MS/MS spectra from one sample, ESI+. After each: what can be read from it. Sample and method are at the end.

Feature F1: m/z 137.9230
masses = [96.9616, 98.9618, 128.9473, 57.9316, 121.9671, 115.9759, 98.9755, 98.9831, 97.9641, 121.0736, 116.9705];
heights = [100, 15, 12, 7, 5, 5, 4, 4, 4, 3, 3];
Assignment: Reads as inorganic or metal-containing ion. (p = 0.80). Retention time: 2.2 min.

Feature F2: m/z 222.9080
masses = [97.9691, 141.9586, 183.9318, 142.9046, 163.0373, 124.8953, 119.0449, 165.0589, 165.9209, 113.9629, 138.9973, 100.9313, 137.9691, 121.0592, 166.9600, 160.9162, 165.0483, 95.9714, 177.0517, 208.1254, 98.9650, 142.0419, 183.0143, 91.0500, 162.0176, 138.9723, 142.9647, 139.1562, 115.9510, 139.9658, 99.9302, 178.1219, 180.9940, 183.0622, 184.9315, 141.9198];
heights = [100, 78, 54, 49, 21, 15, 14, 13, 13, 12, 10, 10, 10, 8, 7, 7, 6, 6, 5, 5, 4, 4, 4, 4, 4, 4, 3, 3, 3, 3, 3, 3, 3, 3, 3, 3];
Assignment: Reads as inorganic or metal-containing ion. (p = 0.80). Retention time: 2.4 min.

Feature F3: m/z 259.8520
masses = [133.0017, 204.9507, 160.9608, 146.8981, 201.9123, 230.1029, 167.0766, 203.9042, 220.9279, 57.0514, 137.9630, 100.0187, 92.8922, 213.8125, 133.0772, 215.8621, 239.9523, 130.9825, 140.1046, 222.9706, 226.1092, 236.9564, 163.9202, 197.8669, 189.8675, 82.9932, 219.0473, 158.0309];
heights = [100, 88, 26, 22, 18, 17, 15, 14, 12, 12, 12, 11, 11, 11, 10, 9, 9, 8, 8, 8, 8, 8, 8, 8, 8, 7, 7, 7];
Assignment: Reads as inorganic or metal-containing ion. (p = 0.65). Retention time: 2.2 min.

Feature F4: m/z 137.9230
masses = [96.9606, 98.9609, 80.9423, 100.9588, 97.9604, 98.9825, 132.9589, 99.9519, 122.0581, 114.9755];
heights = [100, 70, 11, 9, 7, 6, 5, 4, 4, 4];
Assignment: Reads as inorganic or metal-containing ion. (p = 0.80). Retention time: 2.2 min.

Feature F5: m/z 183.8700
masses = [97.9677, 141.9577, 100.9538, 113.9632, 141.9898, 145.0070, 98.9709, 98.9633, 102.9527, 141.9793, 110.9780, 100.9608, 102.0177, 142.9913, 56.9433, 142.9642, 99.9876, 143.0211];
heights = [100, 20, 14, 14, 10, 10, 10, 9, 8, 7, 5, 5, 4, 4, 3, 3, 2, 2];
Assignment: Reads as inorganic or metal-containing ion. (p = 0.80). Retention time: 2.2 min.

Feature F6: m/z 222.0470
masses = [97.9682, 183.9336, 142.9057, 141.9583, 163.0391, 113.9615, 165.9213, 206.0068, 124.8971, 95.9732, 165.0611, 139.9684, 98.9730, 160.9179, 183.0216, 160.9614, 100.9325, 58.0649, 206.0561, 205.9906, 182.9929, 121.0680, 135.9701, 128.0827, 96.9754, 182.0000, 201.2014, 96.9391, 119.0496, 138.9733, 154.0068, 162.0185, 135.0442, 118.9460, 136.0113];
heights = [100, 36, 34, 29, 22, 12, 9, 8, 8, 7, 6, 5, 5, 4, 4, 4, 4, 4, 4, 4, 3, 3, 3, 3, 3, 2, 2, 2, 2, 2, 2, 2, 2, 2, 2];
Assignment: Reads as inorganic or metal-containing ion. (p = 0.80). Retention time: 2.3 min.

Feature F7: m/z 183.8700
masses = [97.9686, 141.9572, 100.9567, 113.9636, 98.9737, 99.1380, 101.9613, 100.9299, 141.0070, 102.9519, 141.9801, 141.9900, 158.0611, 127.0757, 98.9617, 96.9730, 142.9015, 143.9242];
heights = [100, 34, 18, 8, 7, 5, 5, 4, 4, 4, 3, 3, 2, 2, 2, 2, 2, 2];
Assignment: Reads as inorganic or metal-containing ion. (p = 0.80). Retention time: 2.2 min.

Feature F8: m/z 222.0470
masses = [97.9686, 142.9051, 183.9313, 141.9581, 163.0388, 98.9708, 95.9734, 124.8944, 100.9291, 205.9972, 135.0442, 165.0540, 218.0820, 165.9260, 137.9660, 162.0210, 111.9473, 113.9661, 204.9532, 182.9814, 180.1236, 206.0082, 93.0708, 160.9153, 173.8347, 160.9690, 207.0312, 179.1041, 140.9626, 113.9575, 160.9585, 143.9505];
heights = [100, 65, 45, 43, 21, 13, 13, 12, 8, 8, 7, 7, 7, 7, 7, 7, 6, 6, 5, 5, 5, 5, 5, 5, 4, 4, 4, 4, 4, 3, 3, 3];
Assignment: Reads as inorganic or metal-containing ion. (p = 0.80). Retention time: 2.3 min.

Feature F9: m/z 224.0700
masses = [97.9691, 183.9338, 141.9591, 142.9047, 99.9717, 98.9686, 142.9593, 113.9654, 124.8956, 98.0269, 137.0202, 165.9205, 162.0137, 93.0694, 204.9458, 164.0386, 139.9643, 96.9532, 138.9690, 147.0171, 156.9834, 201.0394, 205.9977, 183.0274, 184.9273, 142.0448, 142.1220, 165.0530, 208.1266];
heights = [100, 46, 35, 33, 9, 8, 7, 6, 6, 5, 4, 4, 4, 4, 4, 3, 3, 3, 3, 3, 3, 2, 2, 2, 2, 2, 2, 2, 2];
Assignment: Reads as inorganic or metal-containing ion. (p = 0.80). Retention time: 2.3 min.

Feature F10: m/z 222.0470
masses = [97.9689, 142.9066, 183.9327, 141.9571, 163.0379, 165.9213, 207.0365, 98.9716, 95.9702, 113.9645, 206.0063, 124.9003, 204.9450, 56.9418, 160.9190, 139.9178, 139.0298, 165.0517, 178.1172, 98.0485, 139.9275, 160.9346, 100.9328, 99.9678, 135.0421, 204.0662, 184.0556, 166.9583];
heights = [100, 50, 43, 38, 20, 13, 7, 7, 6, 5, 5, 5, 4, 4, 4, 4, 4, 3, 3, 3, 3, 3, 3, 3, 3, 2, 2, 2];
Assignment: Reads as inorganic or metal-containing ion. (p = 0.80). Retention time: 2.3 min.

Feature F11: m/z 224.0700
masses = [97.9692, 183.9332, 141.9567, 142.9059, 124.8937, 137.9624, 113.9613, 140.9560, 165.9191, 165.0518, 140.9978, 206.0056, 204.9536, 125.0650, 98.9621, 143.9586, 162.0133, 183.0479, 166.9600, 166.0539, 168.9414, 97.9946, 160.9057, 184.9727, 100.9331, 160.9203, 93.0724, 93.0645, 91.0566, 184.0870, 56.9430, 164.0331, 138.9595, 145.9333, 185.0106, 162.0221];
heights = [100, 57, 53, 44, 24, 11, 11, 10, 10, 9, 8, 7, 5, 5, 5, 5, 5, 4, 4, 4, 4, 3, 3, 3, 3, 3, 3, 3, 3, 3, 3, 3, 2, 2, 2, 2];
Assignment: Reads as inorganic or metal-containing ion. (p = 0.80). Retention time: 2.3 min.

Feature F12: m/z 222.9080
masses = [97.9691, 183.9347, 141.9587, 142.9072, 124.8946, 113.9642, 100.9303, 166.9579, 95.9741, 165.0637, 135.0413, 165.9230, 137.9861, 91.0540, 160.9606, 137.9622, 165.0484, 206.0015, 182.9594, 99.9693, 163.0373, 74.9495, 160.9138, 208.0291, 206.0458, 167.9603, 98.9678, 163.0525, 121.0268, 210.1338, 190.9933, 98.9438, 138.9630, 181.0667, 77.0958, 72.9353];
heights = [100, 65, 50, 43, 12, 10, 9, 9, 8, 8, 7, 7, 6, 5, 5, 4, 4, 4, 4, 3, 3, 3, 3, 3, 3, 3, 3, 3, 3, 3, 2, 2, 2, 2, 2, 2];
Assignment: Reads as inorganic or metal-containing ion. (p = 0.80). Retention time: 2.4 min.

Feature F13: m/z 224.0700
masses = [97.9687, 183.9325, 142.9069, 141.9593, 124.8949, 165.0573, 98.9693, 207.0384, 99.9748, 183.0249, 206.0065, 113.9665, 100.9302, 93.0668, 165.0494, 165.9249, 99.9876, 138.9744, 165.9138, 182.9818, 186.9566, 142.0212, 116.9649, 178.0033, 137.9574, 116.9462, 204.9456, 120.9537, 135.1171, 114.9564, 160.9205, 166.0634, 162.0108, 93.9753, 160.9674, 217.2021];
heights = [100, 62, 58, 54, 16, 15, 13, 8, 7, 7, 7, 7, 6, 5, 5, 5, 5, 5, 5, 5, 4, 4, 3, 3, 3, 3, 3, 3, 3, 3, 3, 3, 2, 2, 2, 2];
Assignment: Reads as inorganic or metal-containing ion. (p = 0.80). Retention time: 2.3 min.

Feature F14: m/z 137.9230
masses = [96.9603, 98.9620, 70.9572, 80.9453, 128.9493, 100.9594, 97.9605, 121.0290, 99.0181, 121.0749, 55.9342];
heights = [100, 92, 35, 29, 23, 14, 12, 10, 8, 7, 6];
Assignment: Reads as inorganic or metal-containing ion. (p = 0.80). Retention time: 2.2 min.

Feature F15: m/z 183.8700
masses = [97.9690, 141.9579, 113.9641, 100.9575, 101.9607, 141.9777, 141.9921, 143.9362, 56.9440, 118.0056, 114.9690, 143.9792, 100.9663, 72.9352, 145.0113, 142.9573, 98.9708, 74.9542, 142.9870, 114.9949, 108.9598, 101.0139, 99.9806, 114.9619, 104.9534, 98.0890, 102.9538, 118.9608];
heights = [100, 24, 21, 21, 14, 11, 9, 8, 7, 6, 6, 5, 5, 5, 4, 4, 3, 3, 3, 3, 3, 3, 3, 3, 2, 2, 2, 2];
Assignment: Reads as inorganic or metal-containing ion. (p = 0.80). Retention time: 2.2 min.

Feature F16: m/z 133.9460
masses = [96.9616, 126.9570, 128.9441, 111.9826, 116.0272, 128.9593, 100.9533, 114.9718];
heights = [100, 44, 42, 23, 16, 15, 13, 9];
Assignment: Reads as inorganic or metal-containing ion. (p = 0.65). Retention time: 2.1 min.

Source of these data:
Mass spectrometer: Xevo TQ MS
Run details: run type: blank
Project: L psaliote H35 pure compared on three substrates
